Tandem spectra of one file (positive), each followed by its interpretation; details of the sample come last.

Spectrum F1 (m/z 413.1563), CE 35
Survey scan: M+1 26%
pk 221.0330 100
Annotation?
Ion formula C21H26NaO7+; adduct and structure open. This scan alone may not settle the call. Some main peaks are unassigned, so the spectrum may be mixed. RT = 5617 s

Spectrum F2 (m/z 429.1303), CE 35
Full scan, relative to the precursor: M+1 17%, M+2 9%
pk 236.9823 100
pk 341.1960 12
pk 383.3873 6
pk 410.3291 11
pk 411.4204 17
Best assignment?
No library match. Ranked ion formulas (unconfirmed): C22H25N2O3S2+ (38% of fragment height). RT = 5622 s

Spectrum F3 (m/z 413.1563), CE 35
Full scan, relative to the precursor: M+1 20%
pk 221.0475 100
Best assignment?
Ion formula C21H26NaO7+; adduct and structure open. This scan alone may not settle the call. Some main peaks are unassigned, so the spectrum may be mixed. RT = 5619 s

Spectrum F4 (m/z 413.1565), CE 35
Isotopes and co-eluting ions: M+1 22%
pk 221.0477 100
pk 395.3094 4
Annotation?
Ion formula C21H26NaO7+; adduct and structure open. This scan alone may not settle the call. Some main peaks are unassigned, so the spectrum may be mixed. RT = 5623 s

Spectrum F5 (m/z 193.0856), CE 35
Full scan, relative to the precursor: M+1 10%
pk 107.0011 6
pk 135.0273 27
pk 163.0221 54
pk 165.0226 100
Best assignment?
Ion formula probably C11H13O3+. This scan alone may not settle the call. Some main peaks are unassigned, so the spectrum may be mixed. RT = 5611 s

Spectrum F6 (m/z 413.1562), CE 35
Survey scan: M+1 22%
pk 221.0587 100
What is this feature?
Ion formula C21H26NaO7+; adduct and structure open. This scan alone may not settle the call. RT = 5621 s

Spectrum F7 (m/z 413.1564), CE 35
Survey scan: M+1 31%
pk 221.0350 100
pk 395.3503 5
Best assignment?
Ion formula C21H26NaO7+; adduct and structure open. This scan alone may not settle the call. RT = 5608 s

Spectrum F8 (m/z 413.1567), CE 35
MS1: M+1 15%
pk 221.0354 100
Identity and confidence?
Ion formula C21H26NaO7+; adduct and structure open. This scan alone may not settle the call. Confidence 0.90. RT = 5610 s

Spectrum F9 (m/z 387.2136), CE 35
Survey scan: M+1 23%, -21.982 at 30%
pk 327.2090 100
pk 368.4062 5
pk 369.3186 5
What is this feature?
Ion formula probably C21H32NaO5+. This scan alone may not settle the call. Some main peaks are unassigned, so the spectrum may be mixed. RT = 5635 s

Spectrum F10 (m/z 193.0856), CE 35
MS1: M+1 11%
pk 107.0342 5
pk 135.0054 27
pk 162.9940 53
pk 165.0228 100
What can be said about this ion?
Ion formula probably C11H13O3+. Some main peaks are unassigned, so the spectrum may be mixed. RT = 5620 s

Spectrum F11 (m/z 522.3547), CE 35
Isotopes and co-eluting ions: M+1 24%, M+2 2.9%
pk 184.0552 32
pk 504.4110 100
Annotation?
Ion formula probably C26H53NO7P+. This scan alone may not settle the call. Some main peaks are unassigned, so the spectrum may be mixed. RT = 5606 s

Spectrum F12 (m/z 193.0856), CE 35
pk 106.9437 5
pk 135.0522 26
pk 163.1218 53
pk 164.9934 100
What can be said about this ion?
Ion formula probably C11H13O3+. This scan alone may not settle the call. Some main peaks are unassigned, so the spectrum may be mixed. RT = 5607 s

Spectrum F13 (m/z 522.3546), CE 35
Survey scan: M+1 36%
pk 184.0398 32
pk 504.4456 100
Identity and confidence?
Ion formula probably C26H53NO7P+. Some main peaks are unassigned, so the spectrum may be mixed. RT = 5622 s

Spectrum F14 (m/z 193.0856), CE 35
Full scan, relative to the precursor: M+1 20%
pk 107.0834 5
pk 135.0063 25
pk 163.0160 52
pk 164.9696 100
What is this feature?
Ion formula probably C11H13O3+. This scan alone may not settle the call. Some main peaks are unassigned, so the spectrum may be mixed. RT = 5613 s

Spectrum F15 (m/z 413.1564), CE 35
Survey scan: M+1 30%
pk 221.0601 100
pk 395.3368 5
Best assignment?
Ion formula probably C21H26NaO7+. This scan alone may not settle the call. Confidence 0.89. RT = 5624 s.
Annotated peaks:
- 221.0601 C15H9O2+

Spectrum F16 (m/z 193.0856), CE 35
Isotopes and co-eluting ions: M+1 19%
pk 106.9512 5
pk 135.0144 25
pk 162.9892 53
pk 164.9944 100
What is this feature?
Ion formula probably C11H13O3+. This scan alone may not settle the call. Some main peaks are unassigned, so the spectrum may be mixed. RT = 5608 s

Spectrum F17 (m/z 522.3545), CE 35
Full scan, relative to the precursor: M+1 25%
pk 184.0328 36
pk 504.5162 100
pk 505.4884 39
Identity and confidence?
Ion formula probably C26H53NO7P+. This scan alone may not settle the call. Some main peaks are unassigned, so the spectrum may be mixed. RT = 5604 s

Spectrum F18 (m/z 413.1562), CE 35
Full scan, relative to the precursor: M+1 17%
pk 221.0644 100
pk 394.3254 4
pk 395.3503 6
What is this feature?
Ion formula C21H26NaO7+; adduct and structure open. This scan alone may not settle the call. RT = 5626 s

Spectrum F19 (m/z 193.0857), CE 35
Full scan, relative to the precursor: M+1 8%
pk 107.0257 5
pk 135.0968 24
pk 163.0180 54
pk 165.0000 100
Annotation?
Ion formula probably C11H13O3+. This scan alone may not settle the call. Some main peaks are unassigned, so the spectrum may be mixed. RT = 5610 s

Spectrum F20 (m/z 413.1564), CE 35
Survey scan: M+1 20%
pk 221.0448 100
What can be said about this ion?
Ion formula C21H26NaO7+; adduct and structure open. This scan alone may not settle the call. Confidence 0.90. RT = 5611 s.
Annotated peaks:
- 221.0448 C11H9O5+

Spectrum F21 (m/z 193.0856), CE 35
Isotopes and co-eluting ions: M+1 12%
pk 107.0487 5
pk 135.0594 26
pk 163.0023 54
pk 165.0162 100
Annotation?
Ion formula probably C11H13O3+. This scan alone may not settle the call. Some main peaks are unassigned, so the spectrum may be mixed. RT = 5605 s

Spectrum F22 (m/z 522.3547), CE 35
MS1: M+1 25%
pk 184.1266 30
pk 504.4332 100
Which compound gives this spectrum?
Ion formula probably C26H53NO7P+. This scan alone may not settle the call. Some main peaks are unassigned, so the spectrum may be mixed. RT = 5607 s

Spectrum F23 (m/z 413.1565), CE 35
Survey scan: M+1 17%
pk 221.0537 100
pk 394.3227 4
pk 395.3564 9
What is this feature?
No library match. Ranked ion formulas (unconfirmed): C18H25N2O9+ (47% of fragment height). RT = 5628 s

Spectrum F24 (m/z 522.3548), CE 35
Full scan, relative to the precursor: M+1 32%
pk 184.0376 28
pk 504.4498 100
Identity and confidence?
Ion formula probably C26H53NO7P+. Some main peaks are unassigned, so the spectrum may be mixed. RT = 5611 s

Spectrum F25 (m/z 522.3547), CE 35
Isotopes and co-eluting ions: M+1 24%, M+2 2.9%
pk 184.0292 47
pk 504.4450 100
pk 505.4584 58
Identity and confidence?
Ion formula probably C26H53NO7P+. This scan alone may not settle the call. Some main peaks are unassigned, so the spectrum may be mixed. RT = 5607 s

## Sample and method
Listed for the study as a whole: Petroselinum crispum, blank sample
Acquired on: LTQ-FT (Thermo Fisher Scientific)
Sample metadata: tissue: root; organism: Petroselinum crispum; treatment: cultivation shelf grown
Dataset: LC-MS analysis of parsley
